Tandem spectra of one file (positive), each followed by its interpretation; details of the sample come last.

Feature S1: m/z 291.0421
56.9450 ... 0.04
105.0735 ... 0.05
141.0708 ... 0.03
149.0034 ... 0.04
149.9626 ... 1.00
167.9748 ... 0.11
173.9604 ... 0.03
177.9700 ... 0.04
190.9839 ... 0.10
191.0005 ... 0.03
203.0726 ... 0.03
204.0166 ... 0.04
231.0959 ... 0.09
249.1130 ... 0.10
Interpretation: Likely inorganic or metal-containing ion. Retention time: 16.3 min.

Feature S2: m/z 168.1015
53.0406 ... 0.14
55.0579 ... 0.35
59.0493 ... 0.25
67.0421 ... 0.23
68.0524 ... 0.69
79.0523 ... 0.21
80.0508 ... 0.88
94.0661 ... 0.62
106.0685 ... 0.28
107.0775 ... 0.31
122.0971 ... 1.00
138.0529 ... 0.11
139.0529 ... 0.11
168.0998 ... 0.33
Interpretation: Tentatively 3-methyl-2-pyrrol-1-ylbutanoic acid, CC(C)C(C(=O)O)n1cccc1 (C9H13NO2, [M+H]+). Retention time: 16.3 min.
Possible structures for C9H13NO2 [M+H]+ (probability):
3-methyl-2-pyrrol-1-ylbutanoic acid, CC(C)C(C(=O)O)n1cccc1 (56%)
not listed (44%)
Fragment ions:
m/z 122.0971 C8H12N+ loss of CH2O2
m/z 94.0661 C6H8N+ loss of C3H6O2
m/z 80.0508 C5H6N+ loss of C4H8O2
m/z 59.0493 C3H7O+ loss of C6H7NO

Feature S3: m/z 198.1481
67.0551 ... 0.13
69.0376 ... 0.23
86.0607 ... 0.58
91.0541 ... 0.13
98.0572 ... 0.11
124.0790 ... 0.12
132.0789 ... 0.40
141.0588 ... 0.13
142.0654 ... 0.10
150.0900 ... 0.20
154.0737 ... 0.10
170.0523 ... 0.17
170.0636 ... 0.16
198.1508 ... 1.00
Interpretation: Likely formula C11H19NO2 ([M+H]+, ion C11H20NO2+). Retention time: 16.3 min.

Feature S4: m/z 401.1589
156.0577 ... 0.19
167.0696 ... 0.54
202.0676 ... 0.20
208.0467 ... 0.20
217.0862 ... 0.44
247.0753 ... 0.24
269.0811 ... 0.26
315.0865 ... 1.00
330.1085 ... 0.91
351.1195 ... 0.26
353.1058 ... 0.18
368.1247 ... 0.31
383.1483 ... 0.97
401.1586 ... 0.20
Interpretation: Tentatively syringaresinol, COc1cc(C2OCC3C(c4cc(OC)c(O)c(OC)c4)OCC23)cc(OC)c1O (C22H26O8, [M+H-H2O]+). Retention time: 16.4 min.
Possible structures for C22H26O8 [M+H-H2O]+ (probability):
syringaresinol, COc1cc(C2OCC3C(c4cc(OC)c(O)c(OC)c4)OCC23)cc(OC)c1O (52%)
not listed (48%)
Fragment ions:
m/z 401.1586 C22H25O7+ precursor
m/z 383.1483 C22H23O6+ loss of H2O
m/z 368.1247 C21H20O6+•
m/z 330.1085 C18H18O6+•
m/z 315.0865 C17H15O6+ loss of C5H10O
m/z 269.0811 C16H13O4+ loss of C6H12O3
m/z 217.0862 C13H13O3+ loss of C9H12O4
m/z 167.0696 C9H11O3+
m/z 156.0577 C11H8O+•

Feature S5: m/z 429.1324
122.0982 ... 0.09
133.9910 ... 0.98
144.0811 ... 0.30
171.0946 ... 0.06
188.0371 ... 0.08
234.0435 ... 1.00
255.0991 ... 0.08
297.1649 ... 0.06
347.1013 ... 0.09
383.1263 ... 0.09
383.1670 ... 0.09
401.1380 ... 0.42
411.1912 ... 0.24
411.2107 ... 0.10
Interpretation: Neutral losses: CO to 401.1380. By mass alone: 144.0811 C10H10N+. Formula: undetermined. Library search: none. Retention time: 16.3 min.

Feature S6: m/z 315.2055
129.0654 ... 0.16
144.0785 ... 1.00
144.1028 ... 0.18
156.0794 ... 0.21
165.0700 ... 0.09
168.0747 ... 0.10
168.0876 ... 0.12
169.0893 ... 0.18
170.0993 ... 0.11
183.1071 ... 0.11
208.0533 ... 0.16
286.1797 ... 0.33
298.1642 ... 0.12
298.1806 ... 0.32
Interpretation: Ion formula probably C19H27N2O2+. Retention time: 16.4 min.

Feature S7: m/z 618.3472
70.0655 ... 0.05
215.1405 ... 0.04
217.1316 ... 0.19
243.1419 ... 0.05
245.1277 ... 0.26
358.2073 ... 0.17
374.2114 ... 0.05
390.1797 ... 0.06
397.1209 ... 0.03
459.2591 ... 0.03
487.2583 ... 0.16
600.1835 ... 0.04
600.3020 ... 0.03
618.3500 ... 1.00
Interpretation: Likely formula C31H47N5O8 ([M+H]+, ion C31H48N5O8+). Retention time: 16.3 min.
Possible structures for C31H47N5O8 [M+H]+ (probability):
CC(C)CC(NC(=O)C(CC(C)C)NC(=O)C(CCC(=O)O)NC(=O)C(Cc1ccccc1)NC(=O)C1CCCN1)C(=O)O (in silico) (11%)
CCC(C)C(NC(=O)C(Cc1ccccc1)NC(=O)C(CC(C)C)NC(=O)C1CCCN1C(=O)C(N)CCC(=O)O)C(=O)O (3%)
not listed (86%)
Fragment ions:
m/z 618.3500 C31H48N5O8+ precursor
m/z 397.1209 C15H19N5O8+•
m/z 390.1797 C18H24N5O5+
m/z 374.2114 C22H30O5+•
m/z 215.1405 C10H19N2O3+
m/z 70.0655 C4H8N+

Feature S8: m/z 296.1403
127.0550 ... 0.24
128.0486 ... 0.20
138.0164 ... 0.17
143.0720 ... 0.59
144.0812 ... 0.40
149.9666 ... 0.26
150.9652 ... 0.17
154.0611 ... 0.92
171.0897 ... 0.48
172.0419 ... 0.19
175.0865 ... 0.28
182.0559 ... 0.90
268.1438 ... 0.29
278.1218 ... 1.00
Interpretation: Composition C17H18N3O2+; not identified further. A better scan would help confirm this. Retention time: 16.4 min.

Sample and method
Source given for the study: vinegar
MS platform: Agilent 5977B,  TripleTOF5600
Sample: material: commercial vinegar
Study: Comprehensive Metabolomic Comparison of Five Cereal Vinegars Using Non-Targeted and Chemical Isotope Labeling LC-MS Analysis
